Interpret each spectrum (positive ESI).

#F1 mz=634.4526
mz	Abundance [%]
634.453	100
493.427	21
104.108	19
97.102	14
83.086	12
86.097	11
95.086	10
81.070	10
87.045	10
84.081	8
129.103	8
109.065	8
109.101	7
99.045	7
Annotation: Tentative composition C33H64NO10+. The call may need more than this one scan. RT 784 s.
Assigned peaks: 81.070 C6H9+ | 83.086 C6H11+ | 87.045 C4H7O2+ | 95.086 C7H11+ | 97.102 C7H13+ | 99.045 C5H7O2+ | 109.065 C7H9O+ | 109.101 C8H13+ | 493.427 C31H57O4+ | 634.453 C33H64NO10+ precursor

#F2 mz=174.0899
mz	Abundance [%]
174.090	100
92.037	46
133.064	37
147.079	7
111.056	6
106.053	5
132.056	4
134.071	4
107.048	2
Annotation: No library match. No formula scored well. Mass differences fit HCN to 147.079. Low-mass fragments fit 134.071 C7H8N3+, 132.056 C7H6N3+. RT 765 s.

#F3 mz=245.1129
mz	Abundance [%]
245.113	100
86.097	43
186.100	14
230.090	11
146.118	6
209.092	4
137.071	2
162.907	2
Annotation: [M+H]+ of C10H16N2O5, probably palythine, COC1C(=N)CC(O)(CO)CC1=NCC(=O)O. Class: Carboxylic acids and derivatives. RT 783 s.
Possible structures for C10H16N2O5 [M+H]+ (probability): palythine, COC1C(=N)CC(O)(CO)CC1=NCC(=O)O (0.85) | none of these (0.15)
Assigned peaks: 86.097 C5H12N+ | 137.071 C7H9N2O+ | 146.118 C7H16NO2+ (loss of C3HNO3) | 209.092 C10H13N2O3+ (loss of 2 H2O) | 230.090 C9H14N2O5+• | 245.113 C10H17N2O5+ precursor

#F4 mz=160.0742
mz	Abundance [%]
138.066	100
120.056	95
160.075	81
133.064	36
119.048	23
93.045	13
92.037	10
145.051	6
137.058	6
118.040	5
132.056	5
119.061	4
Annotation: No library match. No formula scored well. Mass differences fit HCN to 133.064. Low-mass fragments fit 145.051 C7H5N4+, 120.056 C6H6N3+, 93.045 C5H5N2+. RT 761 s.

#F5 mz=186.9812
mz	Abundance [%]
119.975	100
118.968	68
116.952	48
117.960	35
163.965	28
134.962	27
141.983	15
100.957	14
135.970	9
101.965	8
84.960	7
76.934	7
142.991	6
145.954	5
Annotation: Reads as inorganic or metal-containing ion. RT 785 s.

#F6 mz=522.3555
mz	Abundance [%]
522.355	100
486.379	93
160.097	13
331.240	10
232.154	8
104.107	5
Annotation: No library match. No formula scored well. Mass differences fit HCl to 486.379. Low-mass fragments fit 160.097 C7H14NO3+, 104.107 C5H14NO+. RT 751 s.

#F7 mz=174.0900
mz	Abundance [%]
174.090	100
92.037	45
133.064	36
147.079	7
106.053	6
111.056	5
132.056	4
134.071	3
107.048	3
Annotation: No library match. No formula scored well. Mass differences fit HCN to 147.079. Low-mass fragments fit 134.071 C7H8N3+, 132.056 C7H6N3+. RT 739 s.

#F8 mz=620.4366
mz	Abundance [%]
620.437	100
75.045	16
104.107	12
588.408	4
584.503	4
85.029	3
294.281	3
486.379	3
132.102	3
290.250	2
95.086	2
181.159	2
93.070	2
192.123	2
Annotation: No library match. No formula scored well. Low-mass fragments fit 132.102 C6H14NO2+, 104.107 C5H14NO+, 95.086 C7H11+, 93.070 C7H9+, 85.029 C4H5O2+. RT 738 s.

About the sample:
Source given for the study: environmental samples
Mass spectrometer: Q Exactive
Preparation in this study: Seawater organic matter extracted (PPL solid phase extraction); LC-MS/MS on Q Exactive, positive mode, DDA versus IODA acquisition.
Material: seawater dissolved organic matter
Method: DDA acquisition, positive mode
Data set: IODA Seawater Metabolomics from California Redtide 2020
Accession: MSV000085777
